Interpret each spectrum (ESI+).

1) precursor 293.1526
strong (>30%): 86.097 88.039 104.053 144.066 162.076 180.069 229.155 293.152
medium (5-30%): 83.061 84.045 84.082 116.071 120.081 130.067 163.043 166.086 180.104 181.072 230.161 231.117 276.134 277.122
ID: Ion C12H25N2O4S+, likely [M+H]+ of C12H24N2O4S; structure open. This scan alone may not settle the call. (p = 0.74). Eluted at 1.0 min.
Peaks: m/z 293.152 C12H25N2O4S+ (precursor) | m/z 277.122 C11H21N2O4S+ | m/z 231.117 C10H19N2O2S+ | m/z 229.155 C11H21N2O3+ | m/z 180.104 C7H18NO2S+ | m/z 180.069 C6H14NO3S+ | m/z 166.086 C9H12NO2+ | m/z 163.043 C6H11O3S+ | m/z 162.076 C6H12NO4+ | m/z 144.066 C6H10NO3+ | m/z 120.081 C8H10N+ | m/z 116.071 C5H10NO2+ | m/z 104.053 C4H10NS+ | m/z 88.039 C3H6NO2+ | m/z 86.097 C5H12N+ | m/z 84.082 C5H10N+ | m/z 84.045 C4H6NO+ | m/z 83.061 C4H7N2+

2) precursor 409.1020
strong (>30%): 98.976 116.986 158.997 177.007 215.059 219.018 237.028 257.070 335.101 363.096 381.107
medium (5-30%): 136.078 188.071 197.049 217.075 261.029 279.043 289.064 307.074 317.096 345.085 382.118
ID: Reads as metal adduct ion. (p = 0.64). Eluted at 1.0 min.

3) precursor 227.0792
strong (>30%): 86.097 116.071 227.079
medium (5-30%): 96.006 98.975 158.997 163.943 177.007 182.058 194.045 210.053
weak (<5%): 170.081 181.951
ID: Likely Tryptophan, NC(Cc1c[nH]c2ccccc12)C(=O)O (C11H12N2O2, [M+Na]+). Likely class: Indoles and derivatives. This ion alone may not settle the call. (p = 0.79). Eluted at 1.0 min.
Peaks: m/z 227.079 C11H12N2NaO2+ (precursor) | m/z 210.053 C11H9NNaO2+ | m/z 182.058 C10H9NNaO+ | m/z 116.071 C5H10NO2+ | m/z 96.006 C2H3NNaO2+

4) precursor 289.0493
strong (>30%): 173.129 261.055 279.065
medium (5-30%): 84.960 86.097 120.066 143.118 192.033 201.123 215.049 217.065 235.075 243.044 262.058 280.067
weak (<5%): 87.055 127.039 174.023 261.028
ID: Likely iron adduct ion: FeC12H18O3Na+. This scan alone may not settle the call. (p = 0.76). Eluted at 1.0 min.

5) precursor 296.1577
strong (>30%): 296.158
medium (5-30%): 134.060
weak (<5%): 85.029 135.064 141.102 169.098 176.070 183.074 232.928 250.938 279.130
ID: Ion formula probably C12H23N3NaO4+. (p = 0.51). Eluted at 0.9 min.
Peaks: m/z 296.158 C12H23N3NaO4+ (precursor) | m/z 279.130 C12H20N2NaO4+ | m/z 183.074 C6H12N2NaO3+ | m/z 176.070 C10H10NO2+ | m/z 169.098 C8H13N2O2+ | m/z 141.102 C7H13N2O+ | m/z 134.060 C8H8NO+ | m/z 85.029 C4H5O2+

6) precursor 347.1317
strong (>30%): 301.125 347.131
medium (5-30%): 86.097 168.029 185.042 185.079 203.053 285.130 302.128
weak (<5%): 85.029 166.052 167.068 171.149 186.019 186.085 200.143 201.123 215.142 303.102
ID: Losses from the precursor: CH2O2 to 301.125, C6H10O5 to 185.079, C6H12O6 to 167.068. Low-mass fragments fit 86.097 C5H12N+, 85.029 C4H5O2+. No confident formula. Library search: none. Eluted at 1.0 min.

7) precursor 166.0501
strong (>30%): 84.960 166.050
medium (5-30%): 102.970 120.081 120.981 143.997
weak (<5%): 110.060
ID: Likely calcium adduct ion: CaC2H12N3O3+. (p = 0.59). Eluted at 0.9 min.

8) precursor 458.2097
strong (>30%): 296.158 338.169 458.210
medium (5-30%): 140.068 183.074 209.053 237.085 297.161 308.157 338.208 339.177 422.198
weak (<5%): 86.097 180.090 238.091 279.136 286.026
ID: Ion formula probably C18H33N3NaO9+. This ion alone may not settle the call. (p = 0.57). Eluted at 1.0 min.
Peaks: m/z 458.210 C18H33N3NaO9+ (precursor) | m/z 338.208 C17H28N3O4+ | m/z 338.169 C14H25N3NaO5+ | m/z 308.157 C13H23N3NaO4+ | m/z 296.158 C12H23N3NaO4+ | m/z 237.085 C9H14N2NaO4+ | m/z 209.053 C7H10N2NaO4+ | m/z 183.074 C6H12N2NaO3+ | m/z 140.068 C5H11NNaO2+ | m/z 86.097 C5H12N+

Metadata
Organism: Zea mays with Bacillus subtilis
MS platform: Q-Exactive
Preparation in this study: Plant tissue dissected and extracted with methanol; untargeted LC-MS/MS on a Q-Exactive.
Material: corn plant tissue
Treatment: Bacillus subtilis inoculation
Extract: methanol
Project: Corn-Bacillus Interaction V
